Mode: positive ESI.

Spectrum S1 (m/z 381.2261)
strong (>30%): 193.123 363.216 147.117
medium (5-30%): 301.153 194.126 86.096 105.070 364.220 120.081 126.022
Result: Mass differences fit H2O to 363.216. Small ions: 147.117 C11H15+, 120.081 C8H10N+, 105.070 C8H9+, 86.096 C5H12N+. Possible markers: 86.096 (leucine or isoleucine immonium). No formula scored well. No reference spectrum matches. RT = 2.7 min

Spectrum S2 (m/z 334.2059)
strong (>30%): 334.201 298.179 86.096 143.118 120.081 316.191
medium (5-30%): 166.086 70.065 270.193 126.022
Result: Small ions: 120.081 C8H10N+, 86.096 C5H12N+, 70.065 C4H8N+. Possible markers: 120.081 (phenylalanine immonium), 86.096 (leucine or isoleucine immonium), 70.065 (proline immonium). No formula scored well. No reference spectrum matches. RT = 2.7 min

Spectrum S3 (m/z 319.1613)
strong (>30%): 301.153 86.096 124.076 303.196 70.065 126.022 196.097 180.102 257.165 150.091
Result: Formula candidates: C12H23N4O6+ 0.73. The first would be C12H22N4O6 as [M+H]+. Under C12H23N4O6+: main product ions: 301.153 C12H21N4O5+, 196.097 C10H14NO3+, 180.102 C10H14NO2+, 150.091 C9H12NO+, 124.076 C7H10NO+, 86.096 C5H12N+, 70.065 C4H8N+. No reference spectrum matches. RT = 2.7 min

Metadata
Source: Mus musculus
Mass spectrometer: Q-Exactive
Preparation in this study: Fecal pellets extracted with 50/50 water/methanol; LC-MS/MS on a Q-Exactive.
Dose: 8 weeks
Latitude and longitude as deposited: 32.84 N, 117.26 W
Time: collection 7
Genotype: LDLR knockout
Extract: 50/50 water/methanol
Cage: 1
Setting: In chamber
Material: feces
Medium: high-fat diet
Treatment: intermittent hypoxia (IHH)
Study: Mouse Fecal Metabolites
